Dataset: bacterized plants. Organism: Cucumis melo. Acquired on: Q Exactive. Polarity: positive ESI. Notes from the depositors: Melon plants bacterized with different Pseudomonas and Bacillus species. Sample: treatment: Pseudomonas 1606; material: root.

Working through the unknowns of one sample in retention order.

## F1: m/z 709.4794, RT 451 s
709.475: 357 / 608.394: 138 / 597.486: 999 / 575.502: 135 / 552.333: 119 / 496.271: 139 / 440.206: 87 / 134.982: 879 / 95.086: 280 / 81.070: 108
C38H71NaO8P+; most likely C38H71O8P as [M+Na]+. No structure assigned. Likely class: Glycerophospholipids.
Peak assignments: 709.475 C38H71NaO8P+ precursor | 134.982 CH5NaO4P+ | 95.086 C7H11+ | 81.070 C6H9+
Candidates for C38H71O8P [M+Na]+, with the chance of each: CCCCCC=CCC=CCCCCCCCC(=O)OC(COC(=O)CCCCCCCCCCCCCCC)COP(=O)(O)OC 30% | CCCC=CCC=CCCCCCCCC(=O)OC(COC(=O)CCCCCCCCCCCCCCCCC)COP(=O)(O)OC 5% | CCCCCCC=CCC=CCCCCCCCC(=O)OC(COC(=O)CCCCCCCCCCCCCC)COP(=O)(O)OC 5% | CCCCC=CCCCCCCCC(=O)OCC(COP(=O)(O)OC)OC(=O)CCCCCCCCCC=CCCCCCCCC 4% | CCCCC=CCC=CCCCCCCCC(=O)OC(COC(=O)CCCCCCCCCCCCCCCC)COP(=O)(O)OC 3% | none of these 53%

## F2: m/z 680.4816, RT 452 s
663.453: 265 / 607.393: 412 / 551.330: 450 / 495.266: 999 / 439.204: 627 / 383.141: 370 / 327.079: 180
[M+NH4]+ of C42H63O4P, probably Tris(2,4-di-tert-butylphenyl)phosphate, CC(C)(C)c1ccc(OP(=O)(Oc2ccc(C(C)(C)C)cc2C(C)(C)C)Oc2ccc(C(C)(C)C)cc2C(C)(C)C)c(C(C)(C)C)c1. Likely class: Organic phosphoric acids and derivatives.
Peak assignments: 663.453 C42H64O4P+ (NH3 lost) | 607.393 C38H56O4P+ (C4H11N lost) | 551.330 C34H48O4P+ | 495.266 C30H40O4P+ | 439.204 C26H32O4P+ | 383.141 C22H24O4P+
Candidates for C42H63O4P [M+NH4]+, with the chance of each: Tris(2,4-di-tert-butylphenyl)phosphate, CC(C)(C)c1ccc(OP(=O)(Oc2ccc(C(C)(C)C)cc2C(C)(C)C)Oc2ccc(C(C)(C)C)cc2C(C)(C)C)c(C(C)(C)C)c1 84% | none of these 16%

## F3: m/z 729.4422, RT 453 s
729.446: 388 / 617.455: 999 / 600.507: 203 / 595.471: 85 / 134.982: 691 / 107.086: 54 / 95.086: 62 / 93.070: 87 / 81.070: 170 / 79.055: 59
Ion formula probably C40H67NaO8P+. A better scan would help confirm this.

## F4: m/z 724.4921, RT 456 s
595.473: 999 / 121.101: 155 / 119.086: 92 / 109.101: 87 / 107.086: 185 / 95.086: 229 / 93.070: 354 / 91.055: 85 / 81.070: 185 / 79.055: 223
Ion formula probably C40H71NO8P+.
Peak assignments: 121.101 C9H13+ | 119.086 C9H11+ | 109.101 C8H13+ | 107.086 C8H11+ | 95.086 C7H11+ | 93.070 C7H9+ | 91.055 C7H7+ | 81.070 C6H9+ | 79.055 C6H7+

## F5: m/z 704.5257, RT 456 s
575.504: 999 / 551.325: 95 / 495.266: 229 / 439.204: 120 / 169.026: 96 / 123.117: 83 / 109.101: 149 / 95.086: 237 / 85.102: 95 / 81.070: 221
[M+NH4]+ of C38H71O8P; a weak lead is CCCCC=CCC=CCCCCCCCC(=O)OC(COC(=O)CCCCCCCCCCCCCCCC)COP(=O)(O)OC or something close to it. Likely class: Glycerophospholipids. A better scan would help confirm this.
Peak assignments: 575.504 C37H67O4+ | 169.026 C4H10O5P+ | 123.117 C9H15+ | 109.101 C8H13+ | 95.086 C7H11+ | 85.102 C6H13+ | 81.070 C6H9+
Candidates for C38H71O8P [M+NH4]+, with the chance of each: CCCCCC=CCC=CCCCCCCCC(=O)OC(COC(=O)CCCCCCCCCCCCCCC)COP(=O)(O)OC 27% | CCCCC=CCC=CCCCCCCCC(=O)OC(COC(=O)CCCCCCCCCCCCCCCC)COP(=O)(O)OC 4% | none of these 69%

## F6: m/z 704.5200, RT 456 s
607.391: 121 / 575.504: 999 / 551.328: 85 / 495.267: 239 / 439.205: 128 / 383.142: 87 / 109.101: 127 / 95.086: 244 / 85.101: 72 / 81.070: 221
[M+NH4]+ of C38H71O8P; a weak lead is CCCCCC=CCC=CCCCCCCCC(=O)OC(COC(=O)CCCCCCCCCCCCCCC)COP(=O)(O)OC or something close to it. Likely class: Glycerophospholipids.
Peak assignments: 575.504 C37H67O4+ | 109.101 C8H13+ | 95.086 C7H11+ | 85.101 C6H13+ | 81.070 C6H9+
Candidates for C38H71O8P [M+NH4]+, with the chance of each: CCCCCC=CCC=CCCCCCCCC(=O)OC(COC(=O)CCCCCCCCCCCCCCC)COP(=O)(O)OC 50% | CCCCCC=CCC=CCCCCCCCC(=O)OCC(COP(=O)(O)OC)OC(=O)CCCCCCCCCCCCCCC (in silico) 4% | none of these 46%

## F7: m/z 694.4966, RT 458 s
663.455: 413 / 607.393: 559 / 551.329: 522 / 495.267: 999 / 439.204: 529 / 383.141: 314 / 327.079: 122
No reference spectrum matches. Ranked ion formulas (unconfirmed): C43H69NO4P+ (94% of fragment height). Neutral losses: CH5N to 663.455.

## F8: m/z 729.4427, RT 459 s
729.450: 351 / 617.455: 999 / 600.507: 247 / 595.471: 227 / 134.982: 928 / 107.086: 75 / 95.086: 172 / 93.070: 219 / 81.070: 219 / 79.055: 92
Ion formula probably C40H67NaO8P+. A better scan would help confirm this.
Peak assignments: 729.450 C40H67NaO8P+ precursor | 134.982 CH5NaO4P+ | 107.086 C8H11+ | 95.086 C7H11+ | 93.070 C7H9+ | 81.070 C6H9+ | 79.055 C6H7+
